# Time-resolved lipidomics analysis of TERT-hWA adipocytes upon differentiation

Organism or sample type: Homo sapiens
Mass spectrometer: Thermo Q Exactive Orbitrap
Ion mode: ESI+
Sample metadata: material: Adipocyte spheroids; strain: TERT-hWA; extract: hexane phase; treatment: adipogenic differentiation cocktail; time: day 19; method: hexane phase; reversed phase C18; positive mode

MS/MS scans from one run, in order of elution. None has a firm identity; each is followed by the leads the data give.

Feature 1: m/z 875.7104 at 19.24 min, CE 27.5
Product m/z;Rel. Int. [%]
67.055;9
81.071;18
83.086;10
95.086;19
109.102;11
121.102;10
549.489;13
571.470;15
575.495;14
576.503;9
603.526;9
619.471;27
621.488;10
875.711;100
Likely formula C55H96O6 ([M+Na]+, ion C55H96NaO6+). Likely class: Glycerolipids. This scan alone may not settle the call. The spectrum may be mixed.
Peaks:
875.711 precursor
619.471 C39H64NaO4+
571.470 C35H64NaO4+
121.102 C9H13+
109.102 C8H13+
95.086 C7H11+
83.086 C6H11+
81.071 C6H9+
67.055 C5H7+

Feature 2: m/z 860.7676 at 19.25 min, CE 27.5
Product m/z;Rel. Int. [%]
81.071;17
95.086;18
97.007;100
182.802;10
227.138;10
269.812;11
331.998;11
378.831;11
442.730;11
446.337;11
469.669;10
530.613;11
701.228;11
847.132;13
Tentative composition C54H102NO6+. This scan alone may not settle the call. Much of the strong signal is not assigned to this ion.

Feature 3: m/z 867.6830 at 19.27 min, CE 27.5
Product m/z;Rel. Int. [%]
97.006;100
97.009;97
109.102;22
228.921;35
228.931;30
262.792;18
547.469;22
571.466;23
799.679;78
Composition C53H96KO6+; not identified further. This ion alone may not settle the call.

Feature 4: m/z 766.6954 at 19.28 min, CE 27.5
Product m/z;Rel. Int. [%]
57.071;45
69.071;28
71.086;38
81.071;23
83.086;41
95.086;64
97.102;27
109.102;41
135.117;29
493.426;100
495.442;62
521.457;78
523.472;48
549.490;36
Tentative composition C47H92NO6+. Likely class: Glycerolipids.
Peaks:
549.490 C35H65O4+
521.457 C33H61O4+
495.442 C31H59O4+
493.426 C31H57O4+
135.117 C10H15+
109.102 C8H13+
97.102 C7H13+
95.086 C7H11+
83.086 C6H11+
81.071 C6H9+
71.086 C5H11+
69.071 C5H9+
57.071 C4H9+

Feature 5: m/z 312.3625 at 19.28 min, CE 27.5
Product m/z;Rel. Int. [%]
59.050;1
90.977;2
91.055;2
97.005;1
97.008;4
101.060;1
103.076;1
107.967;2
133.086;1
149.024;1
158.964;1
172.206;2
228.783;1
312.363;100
Tentative composition C21H46N+. This scan alone may not settle the call.

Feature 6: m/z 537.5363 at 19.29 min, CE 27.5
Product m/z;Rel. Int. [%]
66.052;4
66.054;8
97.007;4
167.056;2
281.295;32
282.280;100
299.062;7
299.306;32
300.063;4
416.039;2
Tentative composition C34H69N2O2+. This spectrum alone may not be enough to confirm it.
Structure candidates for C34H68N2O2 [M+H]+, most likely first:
N-[2-(hexadecanoylamino)ethyl]hexadecanamide, CCCCCCCCCCCCCCCC(=O)NCCNC(=O)CCCCCCCCCCCCCCC (48%)
none of these (52%)
Peaks:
299.306 C18H39N2O+
282.280 C18H36NO+
281.295 C18H37N2+

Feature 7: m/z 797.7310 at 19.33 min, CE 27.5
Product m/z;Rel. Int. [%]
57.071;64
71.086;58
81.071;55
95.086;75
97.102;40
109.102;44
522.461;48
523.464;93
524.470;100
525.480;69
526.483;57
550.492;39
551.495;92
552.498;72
Tentative composition C48H97N2O6+. This ion alone may not settle the call.

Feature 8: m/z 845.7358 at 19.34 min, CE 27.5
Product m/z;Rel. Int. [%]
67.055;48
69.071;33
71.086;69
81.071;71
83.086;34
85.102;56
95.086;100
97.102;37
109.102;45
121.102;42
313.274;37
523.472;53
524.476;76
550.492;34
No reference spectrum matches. Formula: undetermined. Fragments with one fitting formula: 121.102 C9H13+, 109.102 C8H13+, 97.102 C7H13+, 95.086 C7H11+, 85.102 C6H13+, 83.086 C6H11+, 81.071 C6H9+, 71.086 C5H11+, 69.071 C5H9+, 67.055 C5H7+.

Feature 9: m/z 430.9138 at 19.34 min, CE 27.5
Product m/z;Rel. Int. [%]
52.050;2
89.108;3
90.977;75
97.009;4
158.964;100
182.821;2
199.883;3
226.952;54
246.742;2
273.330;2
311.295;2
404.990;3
Probably not a sample metabolite as such: salt cluster ion, C6H6O12Na7+.

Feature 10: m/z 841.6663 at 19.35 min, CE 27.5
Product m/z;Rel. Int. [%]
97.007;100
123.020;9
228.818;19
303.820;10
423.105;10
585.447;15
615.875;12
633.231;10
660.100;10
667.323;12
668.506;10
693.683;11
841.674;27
Composition C51H94KO6+; not identified further. This ion alone may not settle the call. Much of the strong signal is not assigned to this ion.

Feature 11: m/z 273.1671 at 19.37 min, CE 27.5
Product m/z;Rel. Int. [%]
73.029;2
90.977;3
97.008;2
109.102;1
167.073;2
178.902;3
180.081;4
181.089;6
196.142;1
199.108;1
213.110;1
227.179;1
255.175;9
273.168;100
Composition C12H26NaO5+; not identified further. This ion alone may not settle the call.

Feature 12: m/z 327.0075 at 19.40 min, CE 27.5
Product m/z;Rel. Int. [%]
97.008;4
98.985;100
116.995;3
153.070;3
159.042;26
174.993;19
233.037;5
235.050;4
Tentative composition C9H19Cl3O4P+.

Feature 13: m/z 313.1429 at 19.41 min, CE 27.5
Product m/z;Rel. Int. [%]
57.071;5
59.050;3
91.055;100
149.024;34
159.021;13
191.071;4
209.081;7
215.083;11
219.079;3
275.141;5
[M+H]+ of C19H20O4; probably Benzyl butyl phthalate, CCCCOC(=O)c1ccccc1C(=O)OCc1ccccc1 or a near isomer. Likely class: Benzene and substituted derivatives.
Structure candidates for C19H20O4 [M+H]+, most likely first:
Benzyl butyl phthalate, CCCCOC(=O)c1ccccc1C(=O)OCc1ccccc1 (83%)
none of these (17%)
Peaks:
209.081 C11H13O4+
191.071 C11H11O3+
149.024 C8H5O3+
91.055 C7H7+
57.071 C4H9+

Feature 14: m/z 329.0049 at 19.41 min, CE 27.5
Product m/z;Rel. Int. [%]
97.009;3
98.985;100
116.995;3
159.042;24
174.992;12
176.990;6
Tentative composition C9H19Cl3O4P+. What was isolated is the M+2 isotope of that ion.

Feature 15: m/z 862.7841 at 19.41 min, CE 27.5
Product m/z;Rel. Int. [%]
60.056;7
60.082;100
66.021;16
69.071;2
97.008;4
Tentative composition C54H104NO6+. This scan alone may not settle the call.
